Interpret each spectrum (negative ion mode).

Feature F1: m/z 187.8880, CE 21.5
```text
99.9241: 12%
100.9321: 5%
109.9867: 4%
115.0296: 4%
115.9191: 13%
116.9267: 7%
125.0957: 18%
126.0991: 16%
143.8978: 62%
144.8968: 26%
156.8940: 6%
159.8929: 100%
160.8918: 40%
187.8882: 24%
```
Reads as inorganic or metal-containing ion. Eluted at 1499 s.

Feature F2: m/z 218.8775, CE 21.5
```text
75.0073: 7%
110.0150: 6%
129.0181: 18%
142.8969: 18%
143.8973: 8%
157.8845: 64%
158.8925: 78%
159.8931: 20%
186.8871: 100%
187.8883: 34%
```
Reads as inorganic or metal-containing ion. Eluted at 1499 s.

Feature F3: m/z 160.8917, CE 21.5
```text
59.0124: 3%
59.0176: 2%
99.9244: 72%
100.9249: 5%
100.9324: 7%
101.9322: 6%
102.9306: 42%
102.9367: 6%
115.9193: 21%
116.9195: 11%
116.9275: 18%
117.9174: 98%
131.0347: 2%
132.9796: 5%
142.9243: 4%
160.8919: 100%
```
Reads as inorganic or metal-containing ion. The spectrum may be mixed. Eluted at 1498 s.

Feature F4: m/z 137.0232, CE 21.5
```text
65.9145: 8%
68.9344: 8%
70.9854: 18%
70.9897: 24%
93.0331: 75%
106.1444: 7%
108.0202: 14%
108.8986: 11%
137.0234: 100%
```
Reads as inorganic or metal-containing ion. This scan alone may not settle the call. The spectrum may be mixed. Eluted at 1498 s.

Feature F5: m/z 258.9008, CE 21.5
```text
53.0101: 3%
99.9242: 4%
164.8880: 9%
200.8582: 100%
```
Reads as inorganic or metal-containing ion. This scan alone may not settle the call. Eluted at 1498 s.

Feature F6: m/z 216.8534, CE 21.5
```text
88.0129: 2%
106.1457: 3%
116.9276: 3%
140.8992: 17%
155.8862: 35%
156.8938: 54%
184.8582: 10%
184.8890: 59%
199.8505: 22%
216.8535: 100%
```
Reads as inorganic or metal-containing ion. The spectrum may be mixed. Eluted at 1498 s.

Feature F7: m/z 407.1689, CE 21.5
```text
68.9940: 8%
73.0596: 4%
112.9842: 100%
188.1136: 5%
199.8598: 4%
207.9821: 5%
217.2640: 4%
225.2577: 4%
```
Composition C19H26F3O6-; not identified further. Another ion of the same compound would help confirm this. Eluted at 1499 s.

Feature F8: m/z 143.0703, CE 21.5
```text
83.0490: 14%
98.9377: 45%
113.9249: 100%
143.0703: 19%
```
Reads as inorganic or metal-containing ion. This scan alone may not settle the call. The spectrum may be mixed. Eluted at 1499 s.

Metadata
Organism: Solanum lycopersicum
Acquired on: Thermo Q Exactive Plus Orbitrap
Study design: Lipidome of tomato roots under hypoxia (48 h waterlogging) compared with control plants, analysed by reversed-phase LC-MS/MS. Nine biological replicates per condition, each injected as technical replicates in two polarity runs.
Sample metadata: material: roots; method: C30 reversed phase, negative mode; strain: Moneymaker; treatment: hypoxia (48 h waterlogging); extract: isopropanol/chloroform/methanol lipid extraction
Dataset: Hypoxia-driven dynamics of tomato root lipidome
